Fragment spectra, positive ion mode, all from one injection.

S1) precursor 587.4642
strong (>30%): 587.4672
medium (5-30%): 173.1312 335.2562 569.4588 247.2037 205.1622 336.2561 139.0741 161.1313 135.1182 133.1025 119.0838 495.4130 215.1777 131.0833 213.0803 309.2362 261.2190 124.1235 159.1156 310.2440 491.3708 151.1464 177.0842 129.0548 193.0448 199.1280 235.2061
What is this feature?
Ion formula probably C37H63O5+. RT 9.9 min.

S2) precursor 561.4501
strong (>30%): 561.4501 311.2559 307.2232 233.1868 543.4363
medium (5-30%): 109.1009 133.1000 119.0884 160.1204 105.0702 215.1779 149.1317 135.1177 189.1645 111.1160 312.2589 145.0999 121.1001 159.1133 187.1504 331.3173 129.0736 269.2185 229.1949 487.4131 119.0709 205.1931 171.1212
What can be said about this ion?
Likely formula C35H60O5 ([M+H]+, ion C35H61O5+). RT 9.8 min.

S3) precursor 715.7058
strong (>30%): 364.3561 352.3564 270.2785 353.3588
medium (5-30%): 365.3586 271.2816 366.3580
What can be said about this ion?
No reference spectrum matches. Tentative formulas, best first: C47H91N2O2+ (60% of fragment height). Under C47H91N2O2+: fragment formulas: 364.3561 C24H46NO+, 352.3564 C23H46NO+, 270.2785 C17H36NO+. RT 9.6 min.

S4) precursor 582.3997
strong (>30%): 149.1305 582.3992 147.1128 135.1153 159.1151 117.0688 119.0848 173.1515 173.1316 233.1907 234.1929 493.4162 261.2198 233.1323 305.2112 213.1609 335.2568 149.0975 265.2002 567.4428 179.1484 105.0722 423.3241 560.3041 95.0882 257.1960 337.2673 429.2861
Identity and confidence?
Ion formula probably C32H56NO8+. RT 9.7 min.

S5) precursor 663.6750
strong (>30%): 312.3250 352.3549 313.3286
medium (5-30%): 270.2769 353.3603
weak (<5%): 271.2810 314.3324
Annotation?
Ion formula probably C43H87N2O2+. RT 9.5 min.
Peak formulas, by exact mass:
m/z 270.2769 C17H36NO+
m/z 312.3250 C20H42NO+
m/z 352.3549 C23H46NO+

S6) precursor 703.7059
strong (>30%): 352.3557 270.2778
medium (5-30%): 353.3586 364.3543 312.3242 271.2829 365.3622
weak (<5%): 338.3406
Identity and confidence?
The ion at 352.3557 would be the monomer if this is a proton-bound dimer. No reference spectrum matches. Tentative formulas, best first: C46H91N2O2+ (54% of fragment height). If right, neutral C46H90N2O2, [M+H]+. Under C46H91N2O2+: main product ions: 364.3543 C24H46NO+, 352.3557 C23H46NO+, 338.3406 C22H44NO+, 312.3242 C20H42NO+, 270.2778 C17H36NO+. RT 9.6 min.

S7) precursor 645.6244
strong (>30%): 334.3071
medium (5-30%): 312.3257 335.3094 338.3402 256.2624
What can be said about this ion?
Ion formula probably C40H82N2NaO2+. Likely class: Fatty Acyls. RT 9.5 min.
Peak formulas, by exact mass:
m/z 256.2624 C16H34NO+
m/z 312.3257 C20H42NO+
m/z 334.3071 C20H41NNaO+
m/z 338.3402 C22H44NO+

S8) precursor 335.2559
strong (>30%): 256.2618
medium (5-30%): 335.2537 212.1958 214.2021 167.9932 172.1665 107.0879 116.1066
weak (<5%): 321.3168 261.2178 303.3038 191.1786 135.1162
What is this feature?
Ion formula probably C21H35O3+. Possibly formed in the source. RT 9.5 min.

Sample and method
Species: Alcyonacea (coral)
MS platform: maXis 4G
Preparation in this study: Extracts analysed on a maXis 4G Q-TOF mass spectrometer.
Material: coral extract
Method: maXis 4G, LC-MS/MS
Dataset: SIO coral
